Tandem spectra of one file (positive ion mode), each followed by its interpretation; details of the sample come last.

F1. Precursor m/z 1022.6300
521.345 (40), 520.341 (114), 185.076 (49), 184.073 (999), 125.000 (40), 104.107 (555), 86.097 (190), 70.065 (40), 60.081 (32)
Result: By mass alone: 104.107 C5H14NO+, 86.097 C5H12N+. Possible markers: 104.107 (choline). No formula scored well. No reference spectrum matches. Observed at 5.9 min.

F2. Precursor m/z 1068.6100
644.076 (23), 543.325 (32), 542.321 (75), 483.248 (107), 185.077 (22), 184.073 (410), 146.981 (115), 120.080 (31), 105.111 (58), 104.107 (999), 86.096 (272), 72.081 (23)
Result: Tentatively the lipid LPE 22:6 (C27H44NO7P, [2M+NH4]+). Another ion of the same compound would help confirm this. Estimated probability 0.51. Observed at 6.0 min.
Assigned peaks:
184.073 = C5H15NO4P+
104.107 = C5H14NO+
86.096 = C5H12N+

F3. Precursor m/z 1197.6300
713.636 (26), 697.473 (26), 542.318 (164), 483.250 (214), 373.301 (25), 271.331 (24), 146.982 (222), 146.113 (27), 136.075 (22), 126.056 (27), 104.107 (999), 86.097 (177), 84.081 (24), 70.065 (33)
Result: By mass alone: 104.107 C5H14NO+, 86.097 C5H12N+. Possible markers: 104.107 (choline), 86.097 (leucine or isoleucine immonium). No formula scored well. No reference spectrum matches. Observed at 6.0 min.

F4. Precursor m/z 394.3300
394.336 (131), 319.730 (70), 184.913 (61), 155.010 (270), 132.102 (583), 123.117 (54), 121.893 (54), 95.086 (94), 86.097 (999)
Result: Probably FA 18:2 amide of leucine, C24H43NO3, as [M+H]+. Estimated probability 0.76. Observed at 7.7 min.
Assigned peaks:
394.336 = precursor
132.102 = C6H14NO2+
123.117 = C9H15+
95.086 = C7H11+
86.097 = C5H12N+

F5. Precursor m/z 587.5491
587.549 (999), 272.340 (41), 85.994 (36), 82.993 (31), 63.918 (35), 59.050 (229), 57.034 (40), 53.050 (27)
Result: Likely N-[2-(hexadecanoylamino)ethyl]octadecanamide, CCCCCCCCCCCCCCCCCC(=O)NCCNC(=O)CCCCCCCCCCCCCCC or a close isomer (C36H72N2O2, [M+Na]+). Likely class: Fatty Acyls. Another ion of the same compound would help confirm this. Estimated probability 0.73. Observed at 9.0 min.
Assigned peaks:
587.549 = precursor
59.050 = C3H7O+
57.034 = C3H5O+

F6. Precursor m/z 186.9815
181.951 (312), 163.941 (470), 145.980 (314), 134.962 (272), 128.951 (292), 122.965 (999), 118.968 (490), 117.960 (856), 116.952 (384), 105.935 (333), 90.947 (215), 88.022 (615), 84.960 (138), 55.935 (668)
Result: Likely inorganic or metal-containing ion. Estimated probability 0.80. Observed at 11.9 min.

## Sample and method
Source: Mus musculus
Instrument: Q Exactive
Study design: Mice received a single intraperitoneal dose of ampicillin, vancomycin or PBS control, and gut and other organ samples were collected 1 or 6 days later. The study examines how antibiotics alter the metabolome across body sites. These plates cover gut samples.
Material: duodenum
Method: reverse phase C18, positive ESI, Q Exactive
Extract: methanol-water (1:1)
Dataset: ABX 3D Mouse Plates 1-16
